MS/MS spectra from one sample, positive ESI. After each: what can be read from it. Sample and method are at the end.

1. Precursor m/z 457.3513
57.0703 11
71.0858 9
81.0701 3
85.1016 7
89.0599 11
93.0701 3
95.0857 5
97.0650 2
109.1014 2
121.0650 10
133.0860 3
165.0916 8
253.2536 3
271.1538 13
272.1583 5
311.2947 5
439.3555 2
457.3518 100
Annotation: Ranked ion formulas (unconfirmed): C26H49O6+ 0.48. Neutral losses: C6H10O4 to 311.2947. Fragments with one fitting formula: 109.1014 C8H13+, 95.0857 C7H11+, 93.0701 C7H9+, 89.0599 C4H9O2+, 85.1016 C6H13+, 81.0701 C6H9+, 71.0858 C5H11+, 57.0703 C4H9+. Commonly read as 89.0599 (polyethylene glycol unit), though other structures fit. It comes off at 4.9 min.

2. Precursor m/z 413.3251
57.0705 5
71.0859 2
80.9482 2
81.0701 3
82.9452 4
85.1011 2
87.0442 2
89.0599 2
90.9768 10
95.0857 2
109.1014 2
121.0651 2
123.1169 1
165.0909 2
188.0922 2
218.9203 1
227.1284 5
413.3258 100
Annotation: Tentative composition C24H45O5+. This scan alone may not settle the call. Estimated probability 0.72. It comes off at 4.9 min.
Peaks:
- 57.0705 C4H9+
- 71.0859 C5H11+
- 81.0701 C6H9+
- 85.1011 C6H13+
- 87.0442 C4H7O2+
- 95.0857 C7H11+
- 109.1014 C8H13+
- 121.0651 C8H9O+
- 123.1169 C9H15+
- 165.0909 C10H13O2+
- 227.1284 C12H19O4+
- 413.3258 C24H45O5+ (precursor)

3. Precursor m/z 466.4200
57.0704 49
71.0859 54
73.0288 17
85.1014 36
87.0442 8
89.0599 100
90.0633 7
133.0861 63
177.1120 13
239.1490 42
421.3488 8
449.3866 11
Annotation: Fragments with one fitting formula: 89.0599 C4H9O2+, 87.0442 C4H7O2+, 85.1014 C6H13+, 73.0288 C3H5O2+, 71.0859 C5H11+, 57.0704 C4H9+. Commonly read as 89.0599 (polyethylene glycol unit), though other structures fit. It comes off at 4.9 min.

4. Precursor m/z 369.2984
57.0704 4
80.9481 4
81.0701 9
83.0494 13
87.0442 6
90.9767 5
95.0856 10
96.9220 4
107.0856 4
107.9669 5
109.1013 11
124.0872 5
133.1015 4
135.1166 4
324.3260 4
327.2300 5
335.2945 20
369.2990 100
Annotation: C22H41O4+; most likely C22H40O4 as [M+H]+. No structure assigned. This scan alone may not settle the call. Estimated probability 0.70. It comes off at 5.0 min.
Peaks:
- 57.0704 C4H9+
- 81.0701 C6H9+
- 83.0494 C5H7O+
- 87.0442 C4H7O2+
- 95.0856 C7H11+
- 107.0856 C8H11+
- 109.1013 C8H13+
- 133.1015 C10H13+
- 135.1166 C10H15+
- 369.2990 C22H41O4+ (precursor)

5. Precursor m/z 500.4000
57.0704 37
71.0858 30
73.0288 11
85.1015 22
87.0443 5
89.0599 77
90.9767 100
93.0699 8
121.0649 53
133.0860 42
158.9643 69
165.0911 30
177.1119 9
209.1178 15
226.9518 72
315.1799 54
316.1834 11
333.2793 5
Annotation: Fragments with one fitting formula: 93.0699 C7H9+, 89.0599 C4H9O2+, 87.0443 C4H7O2+, 85.1015 C6H13+, 73.0288 C3H5O2+, 71.0858 C5H11+, 57.0704 C4H9+. Commonly read as 89.0599 (polyethylene glycol unit), though other structures fit. It comes off at 5.0 min.

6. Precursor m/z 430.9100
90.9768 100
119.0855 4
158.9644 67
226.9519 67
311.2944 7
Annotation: Reads as inorganic or metal-containing ion. Estimated probability 0.80. It comes off at 5.0 min.

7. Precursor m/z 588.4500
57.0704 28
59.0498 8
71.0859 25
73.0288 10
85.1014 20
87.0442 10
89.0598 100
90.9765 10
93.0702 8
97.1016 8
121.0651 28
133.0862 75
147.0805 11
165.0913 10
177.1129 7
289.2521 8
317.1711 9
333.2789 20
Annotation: Tentatively CCCCCCCCCCCCc1ccc(OCCOCCOCCOCCOCCOCCOCCO)cc1 or a related isomer (C32H58O8, [M+NH4]+). Estimated probability 0.52. It comes off at 5.0 min.
Peaks:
- 57.0704 C4H9+
- 59.0498 C3H7O+
- 71.0859 C5H11+
- 73.0288 C3H5O2+
- 85.1014 C6H13+
- 87.0442 C4H7O2+
- 93.0702 C7H9+
- 97.1016 C7H13+
- 121.0651 C8H9O+
- 147.0805 C10H11O+
- 165.0913 C10H13O2+
- 289.2521 C20H33O+
Candidates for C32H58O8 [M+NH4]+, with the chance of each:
- CCCCCCCCCCCCc1ccc(OCCOCCOCCOCCOCCOCCOCCO)cc1 (9%)
- CCCCCCCCCCC(C)c1ccc(OCCOCCOCCOCCOCCOCCOCCO)cc1 (in silico) (3%)
- something else (88%)

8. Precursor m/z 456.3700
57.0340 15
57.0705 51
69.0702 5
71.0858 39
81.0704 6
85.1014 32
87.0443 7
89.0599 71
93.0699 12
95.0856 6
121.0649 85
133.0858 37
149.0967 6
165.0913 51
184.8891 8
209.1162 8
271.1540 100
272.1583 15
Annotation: Fragments with one fitting formula: 149.0967 C10H13O+, 95.0856 C7H11+, 93.0699 C7H9+, 89.0599 C4H9O2+, 87.0443 C4H7O2+, 85.1014 C6H13+, 81.0704 C6H9+, 71.0858 C5H11+, 69.0702 C5H9+, 57.0705 C4H9+, 57.0340 C3H5O+. Commonly read as 89.0599 (polyethylene glycol unit), though other structures fit. It comes off at 5.0 min.

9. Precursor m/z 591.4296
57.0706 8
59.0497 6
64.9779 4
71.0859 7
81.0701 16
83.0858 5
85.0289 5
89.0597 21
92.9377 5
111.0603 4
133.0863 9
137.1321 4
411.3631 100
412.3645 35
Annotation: C35H59O7+; most likely C35H58O7 as [M+H]+. No structure assigned. Likely class: Steroids and steroid derivatives. Estimated probability 0.84. It comes off at 5.0 min.
Peaks:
- 57.0706 C4H9+
- 59.0497 C3H7O+
- 71.0859 C5H11+
- 81.0701 C6H9+
- 83.0858 C6H11+
- 85.0289 C4H5O2+
- 137.1321 C10H17+
- 411.3631 C29H47O+
Candidates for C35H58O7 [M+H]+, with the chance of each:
- CCC(CCC(C)C1CCC2C3C(=O)C=C4CC(OC5OC(CO)C(O)C(O)C5O)CCC4(C)C3CCC12C)C(C)C (49%)
- something else (51%)

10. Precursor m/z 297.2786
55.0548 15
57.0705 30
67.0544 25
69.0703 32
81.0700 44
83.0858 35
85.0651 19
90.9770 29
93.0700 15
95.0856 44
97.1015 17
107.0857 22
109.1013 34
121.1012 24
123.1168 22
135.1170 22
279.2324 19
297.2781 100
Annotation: C19H37O2+; most likely C19H36O2 as [M+H]+. No structure assigned. Estimated probability 0.73. It comes off at 5.0 min.
Peaks:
- 55.0548 C4H7+
- 57.0705 C4H9+
- 67.0544 C5H7+
- 69.0703 C5H9+
- 81.0700 C6H9+
- 83.0858 C6H11+
- 85.0651 C5H9O+
- 93.0700 C7H9+
- 95.0856 C7H11+
- 97.1015 C7H13+
- 107.0857 C8H11+
- 109.1013 C8H13+
- 123.1168 C9H15+
- 135.1170 C10H15+
- 297.2781 C19H37O2+ (precursor)

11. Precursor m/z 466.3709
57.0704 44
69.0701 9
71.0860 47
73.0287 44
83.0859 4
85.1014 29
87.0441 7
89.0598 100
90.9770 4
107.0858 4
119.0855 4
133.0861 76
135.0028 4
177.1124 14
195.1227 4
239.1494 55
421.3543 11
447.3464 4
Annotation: Tentative composition C24H52NO7+. This scan alone may not settle the call. Estimated probability 0.58. It comes off at 5.0 min.
Peaks:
- 57.0704 C4H9+
- 69.0701 C5H9+
- 71.0860 C5H11+
- 73.0287 C3H5O2+
- 83.0859 C6H11+
- 85.1014 C6H13+
- 87.0441 C4H7O2+
- 107.0858 C8H11+
- 119.0855 C9H11+
- 195.1227 C8H19O5+
- 239.1494 C10H23O6+
- 421.3543 C23H49O6+ loss of CH3NO
Candidates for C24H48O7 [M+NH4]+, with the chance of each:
- CCCCCCCCCCCCCC(=O)OCCOCCOCCOCCOCCO (19%)
- something else (81%)

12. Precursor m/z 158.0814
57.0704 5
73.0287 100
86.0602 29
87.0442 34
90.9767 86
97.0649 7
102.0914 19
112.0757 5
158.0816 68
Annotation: Tentative composition C7H12NO3+. Estimated probability 0.81. It comes off at 5.0 min.
Peaks:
- 57.0704 C4H9+
- 73.0287 C3H5O2+ loss of C4H7NO
- 86.0602 C4H8NO+ loss of C3H4O2
- 87.0442 C4H7O2+ loss of C3H5NO
- 97.0649 C6H9O+ loss of CH3NO2
- 102.0914 C5H12NO+ loss of C2O2
- 112.0757 C6H10NO+ loss of CH2O2
- 158.0816 C7H12NO3+ (precursor)

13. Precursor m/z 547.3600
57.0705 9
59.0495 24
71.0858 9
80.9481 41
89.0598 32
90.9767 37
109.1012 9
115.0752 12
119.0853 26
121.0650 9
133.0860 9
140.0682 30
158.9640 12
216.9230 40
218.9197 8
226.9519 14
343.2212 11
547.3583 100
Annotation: Tentative composition C30H52NaO7+. This spectrum alone may not be enough to confirm it. It comes off at 5.0 min.

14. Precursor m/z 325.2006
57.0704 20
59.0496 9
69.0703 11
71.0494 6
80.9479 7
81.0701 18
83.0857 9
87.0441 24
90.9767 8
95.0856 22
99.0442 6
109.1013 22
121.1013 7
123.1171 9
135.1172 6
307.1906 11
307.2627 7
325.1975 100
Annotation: Ranked ion formulas (unconfirmed): C18H29O5+ 0.87. If C18H29O5+: fragments: 307.1906 C18H27O4+, 135.1172 C10H15+, 123.1171 C9H15+, 109.1013 C8H13+, 99.0442 C5H7O2+, 95.0856 C7H11+, 87.0441 C4H7O2+, 83.0857 C6H11+, 81.0701 C6H9+, 71.0494 C4H7O+, 69.0703 C5H9+, 59.0496 C3H7O+, 57.0704 C4H9+. Neutral losses: H2O to 307.1906. It comes off at 5.0 min.

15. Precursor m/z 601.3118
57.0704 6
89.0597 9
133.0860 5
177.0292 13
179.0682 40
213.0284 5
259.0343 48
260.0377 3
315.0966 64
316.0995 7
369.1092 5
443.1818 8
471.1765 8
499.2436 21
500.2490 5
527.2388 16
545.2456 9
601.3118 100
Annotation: C28H51NaO10P+; most likely C28H51O10P as [M+Na]+. No structure assigned. Estimated probability 0.82. It comes off at 5.1 min.
Peaks:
- 57.0704 C4H9+
- 89.0597 C4H9O2+
- 133.0860 C6H13O3+
- 177.0292 C4H11NaO4P+
- 179.0682 C8H12NaO3+
- 213.0284 C7H11NaO4P+
- 259.0343 C8H13NaO6P+
- 315.0966 C12H21NaO6P+
- 369.1092 C15H23NaO7P+
- 443.1818 C19H33NaO8P+
- 471.1765 C20H33NaO9P+
- 527.2388 C24H41NaO9P+ loss of C4H10O
- 601.3118 C28H51NaO10P+ (precursor)

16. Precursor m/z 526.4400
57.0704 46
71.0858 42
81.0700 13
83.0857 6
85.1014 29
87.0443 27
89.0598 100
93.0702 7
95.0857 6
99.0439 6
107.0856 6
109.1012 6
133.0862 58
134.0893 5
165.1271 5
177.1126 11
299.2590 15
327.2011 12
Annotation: Fragments with one fitting formula: 109.1012 C8H13+, 107.0856 C8H11+, 95.0857 C7H11+, 93.0702 C7H9+, 89.0598 C4H9O2+, 87.0443 C4H7O2+, 85.1014 C6H13+, 83.0857 C6H11+, 81.0700 C6H9+, 71.0858 C5H11+, 57.0704 C4H9+. Commonly read as 89.0598 (polyethylene glycol unit), though other structures fit. It comes off at 5.1 min.

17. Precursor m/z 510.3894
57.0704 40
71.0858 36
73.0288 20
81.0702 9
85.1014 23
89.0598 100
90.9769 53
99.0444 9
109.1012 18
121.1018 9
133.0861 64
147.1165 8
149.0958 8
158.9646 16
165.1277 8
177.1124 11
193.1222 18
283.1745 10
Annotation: Fragments with one fitting formula: 147.1165 C11H15+, 109.1012 C8H13+, 99.0444 C5H7O2+, 89.0598 C4H9O2+, 85.1014 C6H13+, 81.0702 C6H9+, 73.0288 C3H5O2+, 71.0858 C5H11+, 57.0704 C4H9+. Commonly read as 89.0598 (polyethylene glycol unit), though other structures fit. It comes off at 5.1 min.

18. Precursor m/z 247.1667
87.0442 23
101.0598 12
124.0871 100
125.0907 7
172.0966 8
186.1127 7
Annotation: Tentative composition C12H19N6+. Another ion of the same compound would help confirm this. Estimated probability 0.78. It comes off at 5.1 min.
Peaks:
- 124.0871 C6H10N3+

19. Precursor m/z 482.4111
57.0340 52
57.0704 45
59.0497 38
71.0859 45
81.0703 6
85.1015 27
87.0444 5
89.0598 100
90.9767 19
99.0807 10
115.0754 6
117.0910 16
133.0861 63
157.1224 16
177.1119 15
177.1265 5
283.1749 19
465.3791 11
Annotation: Fragments with one fitting formula: 89.0598 C4H9O2+, 87.0444 C4H7O2+, 85.1015 C6H13+, 81.0703 C6H9+, 71.0859 C5H11+, 59.0497 C3H7O+, 57.0704 C4H9+, 57.0340 C3H5O+. Commonly read as 89.0598 (polyethylene glycol unit), though other structures fit. It comes off at 5.1 min.

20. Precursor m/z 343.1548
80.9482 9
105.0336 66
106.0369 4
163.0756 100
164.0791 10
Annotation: [M+H]+ of C20H22O5; best candidate, uncertain: Di(propylene glycol) dibenzoate, CC(COCC(C)OC(=O)c1ccccc1)OC(=O)c1ccccc1. Likely class: Benzene and substituted derivatives. Estimated probability 0.60. It comes off at 5.1 min.
Peaks:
- 105.0336 C7H5O+
- 163.0756 C10H11O2+
Candidates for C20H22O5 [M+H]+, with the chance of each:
- Di(propylene glycol) dibenzoate, CC(COCC(C)OC(=O)c1ccccc1)OC(=O)c1ccccc1 (60%)
- 2-(2-benzoyloxypropoxy)propyl benzoate, CC(COC(=O)c1ccccc1)OCC(C)OC(=O)c1ccccc1 (11%)
- 3-(3-benzoyloxypropoxy)propyl benzoate, O=C(OCCCOCCCOC(=O)c1ccccc1)c1ccccc1 (10%)
- 2-(1-benzoyloxypropan-2-yloxy)propyl benzoate, CC(COC(=O)c1ccccc1)OC(C)COC(=O)c1ccccc1 (9%)
- something else (10%)

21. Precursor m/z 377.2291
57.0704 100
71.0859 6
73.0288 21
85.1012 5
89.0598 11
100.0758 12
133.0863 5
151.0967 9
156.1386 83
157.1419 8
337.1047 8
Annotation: Tentative composition C29H29+. Possibly formed in the source. Much of the strong signal is not assigned to this ion. It comes off at 5.1 min.

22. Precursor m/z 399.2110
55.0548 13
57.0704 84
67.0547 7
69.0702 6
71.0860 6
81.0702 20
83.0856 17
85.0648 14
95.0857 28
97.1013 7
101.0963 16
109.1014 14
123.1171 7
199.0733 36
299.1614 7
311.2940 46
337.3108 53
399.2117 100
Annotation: Fragments with one fitting formula: 123.1171 C9H15+, 109.1014 C8H13+, 97.1013 C7H13+, 95.0857 C7H11+, 83.0856 C6H11+, 81.0702 C6H9+, 71.0860 C5H11+, 69.0702 C5H9+, 67.0547 C5H7+, 57.0704 C4H9+, 55.0548 C4H7+. It comes off at 5.1 min.

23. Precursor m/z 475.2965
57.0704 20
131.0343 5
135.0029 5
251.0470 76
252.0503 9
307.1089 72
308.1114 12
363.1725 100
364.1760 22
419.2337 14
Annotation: C28H44O4P+; most likely C28H43O4P as [M+H]+. No structure assigned. Likely class: Organic phosphoric acids and derivatives. Estimated probability 0.89. It comes off at 5.1 min.
Peaks:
- 57.0704 C4H9+
- 251.0470 C12H12O4P+
- 307.1089 C16H20O4P+
- 363.1725 C20H28O4P+
- 419.2337 C24H36O4P+ loss of C4H8
Candidates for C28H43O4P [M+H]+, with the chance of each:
- bis(2,4-ditert-butylphenyl) hydrogen phosphate, CC(C)(C)c1ccc(OP(=O)(O)Oc2ccc(C(C)(C)C)cc2C(C)(C)C)c(C(C)(C)C)c1 (30%)
- bis(2,6-ditert-butylphenyl) hydrogen phosphate, CC(C)(C)c1cccc(C(C)(C)C)c1OP(=O)(O)Oc1c(C(C)(C)C)cccc1C(C)(C)C (7%)
- CC(C)(C)CC(C)(C)c1ccc(OP(=O)(O)Oc2ccc(C(C)(C)CC(C)(C)C)cc2)cc1 (4%)
- bis(3,5-ditert-butylphenyl) hydrogen phosphate, CC(C)(C)c1cc(OP(=O)(O)Oc2cc(C(C)(C)C)cc(C(C)(C)C)c2)cc(C(C)(C)C)c1 (3%)
- something else (56%)

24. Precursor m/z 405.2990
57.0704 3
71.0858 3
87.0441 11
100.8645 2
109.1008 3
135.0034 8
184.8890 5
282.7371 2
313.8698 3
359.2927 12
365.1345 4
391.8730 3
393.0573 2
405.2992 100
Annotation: Tentative composition C25H41O4+. This scan alone may not settle the call. Estimated probability 0.83. It comes off at 5.1 min.
Peaks:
- 57.0704 C4H9+
- 71.0858 C5H11+
- 87.0441 C4H7O2+
- 109.1008 C8H13+
- 359.2927 C24H39O2+ loss of CH2O2
- 405.2992 C25H41O4+ (precursor)
Candidates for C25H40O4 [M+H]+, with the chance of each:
- CC(=O)OC1CCC2C3CCC4CC(C5(C)OCCO5)CCC4(C)C3CCC12C (13%)
- CC1(C2CCC3C4CCC5CC(CC(=O)O)CCC5(C)C4CCC32C)OCCO1 (3%)
- something else (84%)

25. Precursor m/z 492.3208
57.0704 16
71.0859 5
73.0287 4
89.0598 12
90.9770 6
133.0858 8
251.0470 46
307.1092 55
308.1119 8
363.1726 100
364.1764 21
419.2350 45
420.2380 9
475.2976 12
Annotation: [M+NH4]+ of C28H43O4P; best candidate, uncertain: bis(2,4-ditert-butylphenyl) hydrogen phosphate, CC(C)(C)c1ccc(OP(=O)(O)Oc2ccc(C(C)(C)C)cc2C(C)(C)C)c(C(C)(C)C)c1. Likely class: Organic phosphoric acids and derivatives. Estimated probability 0.64. It comes off at 5.2 min.
Peaks:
- 57.0704 C4H9+
- 71.0859 C5H11+
- 251.0470 C12H12O4P+
- 307.1092 C16H20O4P+
- 363.1726 C20H28O4P+
- 419.2350 C24H36O4P+ loss of C4H11N
- 475.2976 C28H44O4P+ loss of NH3
Candidates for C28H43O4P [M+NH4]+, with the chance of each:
- bis(2,4-ditert-butylphenyl) hydrogen phosphate, CC(C)(C)c1ccc(OP(=O)(O)Oc2ccc(C(C)(C)C)cc2C(C)(C)C)c(C(C)(C)C)c1 (64%)
- bis(2,6-ditert-butylphenyl) hydrogen phosphate, CC(C)(C)c1cccc(C(C)(C)C)c1OP(=O)(O)Oc1c(C(C)(C)C)cccc1C(C)(C)C (4%)
- bis(3,5-ditert-butylphenyl) hydrogen phosphate, CC(C)(C)c1cc(OP(=O)(O)Oc2cc(C(C)(C)C)cc(C(C)(C)C)c2)cc(C(C)(C)C)c1 (3%)
- something else (29%)

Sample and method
Organism or sample type: Homo sapiens
Mass spectrometer: Q Exactive
Material: oral cavity swab
Time: day 1
Method: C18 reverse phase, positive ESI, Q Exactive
Extract: ethanol-water (9:1)
MassIVE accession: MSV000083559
